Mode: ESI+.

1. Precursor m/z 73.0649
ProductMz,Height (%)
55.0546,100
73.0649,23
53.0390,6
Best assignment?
C4H9O+; most likely C4H8O as [M+H]+. No structure assigned. Likely class: Organooxygen compounds. (p = 0.95). RT = 14.2 min Energy setting: 30.
Structure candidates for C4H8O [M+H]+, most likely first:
0.47 Butanone, CCC(C)=O
0.11 2-methylpropanal, CC(C)C=O
0.42 something else
Assigned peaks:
55.0546: C4H7+ loss of H2O
73.0649: precursor

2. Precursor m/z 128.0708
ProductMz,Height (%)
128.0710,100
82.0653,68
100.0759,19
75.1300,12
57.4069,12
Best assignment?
The ion is C6H10NO2+. A better scan would help confirm this. (p = 0.97). RT = 14.2 min Energy setting: 30.
Assigned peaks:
82.0653: C5H8N+ loss of CH2O2
100.0759: C5H10NO+ loss of CO
128.0710: precursor

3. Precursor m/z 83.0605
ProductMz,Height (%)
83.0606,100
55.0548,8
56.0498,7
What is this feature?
C4H7N2+; most likely C4H6N2 as [M+H]+. No structure assigned. RT = 14.2 min Energy setting: 30.

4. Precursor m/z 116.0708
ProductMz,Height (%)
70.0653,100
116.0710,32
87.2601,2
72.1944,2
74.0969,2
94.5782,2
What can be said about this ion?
[M+H]+ of C5H9NO2; a weak lead is Proline, O=C(O)C1CCCN1 or something close to it. Likely class: Carboxylic acids and derivatives. (p = 0.66). RT = 14.2 min Energy setting: 30.
Structure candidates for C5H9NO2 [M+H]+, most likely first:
0.45 Proline, O=C(O)C1CCCN1
0.55 something else
Assigned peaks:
70.0653: C4H8N+ loss of CH2O2
116.0710: precursor

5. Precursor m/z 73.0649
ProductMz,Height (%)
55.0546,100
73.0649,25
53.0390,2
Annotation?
The ion is C4H9O+. (p = 0.99). RT = 14.3 min Energy setting: 30.
Structure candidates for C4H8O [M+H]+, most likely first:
0.14 2-methylpropanal, CC(C)C=O
0.08 Butanone, CCC(C)=O
0.04 Butanal, CCCC=O
0.74 something else
Assigned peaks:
55.0546: C4H7+ loss of H2O
73.0649: precursor

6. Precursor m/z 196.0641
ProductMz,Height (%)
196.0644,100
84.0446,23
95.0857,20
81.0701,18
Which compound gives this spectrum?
Likely MES, O=S(=O)(O)CCN1CCOCC1 (C6H13NO4S, [M+H]+). A better scan would help confirm this. (p = 0.88) The spectrum may be mixed. RT = 14.3 min Energy setting: 30.
Structure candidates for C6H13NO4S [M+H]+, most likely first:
0.88 MES, O=S(=O)(O)CCN1CCOCC1
0.12 something else
Assigned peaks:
81.0701: C6H9+
84.0446: C4H6NO+
196.0644: precursor

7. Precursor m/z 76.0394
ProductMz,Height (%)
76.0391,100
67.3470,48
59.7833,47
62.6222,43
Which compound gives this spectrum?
Best ion formula, uncertain: C2H6NO2+. A better scan would help confirm this. Much of the strong signal is not assigned to this ion. RT = 14.3 min Energy setting: 30.

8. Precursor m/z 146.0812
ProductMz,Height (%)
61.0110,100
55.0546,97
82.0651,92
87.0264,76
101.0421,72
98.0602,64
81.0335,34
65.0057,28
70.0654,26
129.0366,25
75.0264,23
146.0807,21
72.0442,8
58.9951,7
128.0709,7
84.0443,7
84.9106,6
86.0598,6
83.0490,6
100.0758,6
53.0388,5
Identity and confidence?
The ion is C6H12NO3+. The spectrum may be mixed. RT = 14.3 min Energy setting: 30.

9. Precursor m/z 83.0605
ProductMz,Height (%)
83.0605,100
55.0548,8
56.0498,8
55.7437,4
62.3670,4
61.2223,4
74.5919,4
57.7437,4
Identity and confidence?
C4H7N2+; most likely C4H6N2 as [M+H]+. No structure assigned. RT = 14.3 min Energy setting: 30.

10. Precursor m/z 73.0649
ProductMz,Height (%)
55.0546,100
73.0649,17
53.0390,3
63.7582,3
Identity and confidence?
C4H9O+; most likely C4H8O as [M+H]+. No structure assigned. (p = 0.88). RT = 14.3 min Energy setting: 30.
Structure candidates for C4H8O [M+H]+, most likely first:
0.18 Butanal, CCCC=O
0.09 2-methylpropanal, CC(C)C=O
0.07 Butanone, CCC(C)=O
0.05 Cyclobutanol, OC1CCC1
0.03 Tetrahydrofuran, C1CCOC1
0.58 something else
Assigned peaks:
55.0546: C4H7+ loss of H2O
73.0649: precursor

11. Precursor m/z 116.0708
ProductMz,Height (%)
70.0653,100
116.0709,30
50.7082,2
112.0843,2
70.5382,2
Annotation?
[M+H]+ of C5H9NO2: Proline, O=C(O)C1CCCN1. Likely class: Carboxylic acids and derivatives. A better scan would help confirm this. (p = 0.90). RT = 14.4 min Energy setting: 30.
Structure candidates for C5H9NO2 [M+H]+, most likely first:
0.90 Proline, O=C(O)C1CCCN1
0.10 something else
Assigned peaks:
70.0653: C4H8N+ pyrrolinium (proline/pyrrolidine immonium)
116.0709: precursor

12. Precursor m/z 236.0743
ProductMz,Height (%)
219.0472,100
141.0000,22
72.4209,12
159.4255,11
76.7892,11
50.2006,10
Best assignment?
[M+NH4]+ of C12H10O2S: Diphenylsulfone, O=S(=O)(c1ccccc1)c1ccccc1. Likely class: Benzene and substituted derivatives. (p = 0.95). RT = 14.4 min Energy setting: 30.
Structure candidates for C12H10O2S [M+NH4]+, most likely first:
0.95 Diphenylsulfone, O=S(=O)(c1ccccc1)c1ccccc1
0.05 something else
Assigned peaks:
141.0000: C6H5O2S+ loss of C6H9N
219.0472: C12H11O2S+ loss of NH3

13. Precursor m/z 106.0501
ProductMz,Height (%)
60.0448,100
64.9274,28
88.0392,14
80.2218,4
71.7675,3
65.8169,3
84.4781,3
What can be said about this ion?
Tentatively SERINE, NC(CO)C(=O)O (C3H7NO3, [M+H]+). Likely class: Carboxylic acids and derivatives. (p = 0.62). RT = 14.4 min Energy setting: 30.
Structure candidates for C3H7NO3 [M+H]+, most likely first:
0.62 SERINE, NC(CO)C(=O)O
0.38 something else
Assigned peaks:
60.0448: C2H6NO+ loss of CH2O2
88.0392: C3H6NO2+ loss of H2O

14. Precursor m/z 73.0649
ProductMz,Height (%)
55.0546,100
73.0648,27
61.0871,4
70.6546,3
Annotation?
The ion is C4H9O+. (p = 0.99). RT = 14.4 min Energy setting: 30.
Structure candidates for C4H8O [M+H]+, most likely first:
0.14 2-methylpropanal, CC(C)C=O
0.08 Butanone, CCC(C)=O
0.04 Butanal, CCCC=O
0.74 something else
Assigned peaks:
55.0546: C4H7+ loss of H2O
73.0648: precursor

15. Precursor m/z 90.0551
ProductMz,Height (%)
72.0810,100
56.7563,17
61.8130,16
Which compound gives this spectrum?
The ion is C3H8NO2+. A better scan would help confirm this. Much of the strong signal is not assigned to this ion. RT = 14.4 min Energy setting: 30.

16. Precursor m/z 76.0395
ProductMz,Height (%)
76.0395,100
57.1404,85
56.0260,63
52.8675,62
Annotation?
Best ion formula, uncertain: C2H6NO2+. A better scan would help confirm this. Much of the strong signal is not assigned to this ion. RT = 14.4 min Energy setting: 30.

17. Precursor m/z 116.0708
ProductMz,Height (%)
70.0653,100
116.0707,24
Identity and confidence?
C5H10NO2+; most likely C5H9NO2 as [M+H]+. No structure assigned. Likely class: Carboxylic acids and derivatives. A better scan would help confirm this. (p = 0.73). RT = 14.4 min Energy setting: 30.
Structure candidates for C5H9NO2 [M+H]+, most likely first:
0.32 Proline, O=C(O)C1CCCN1
0.68 something else
Assigned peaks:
70.0653: C4H8N+ loss of CH2O2
116.0707: precursor

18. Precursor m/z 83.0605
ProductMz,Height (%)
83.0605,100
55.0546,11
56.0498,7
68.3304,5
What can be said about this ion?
C4H7N2+; most likely C4H6N2 as [M+H]+. No structure assigned. RT = 14.4 min Energy setting: 30.

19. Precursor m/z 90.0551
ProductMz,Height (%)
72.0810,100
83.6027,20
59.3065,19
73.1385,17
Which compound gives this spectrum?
The ion is C3H8NO2+. A better scan would help confirm this. Much of the strong signal is not assigned to this ion. RT = 14.4 min Energy setting: 30.

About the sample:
Species: Arabidopsis thaliana
Instrument: Thermo Q Exactive HF hybrid Orbitrap
Sample: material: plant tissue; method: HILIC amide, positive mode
Study: Arabidopsis Nit1 knockout metabolomics
Repository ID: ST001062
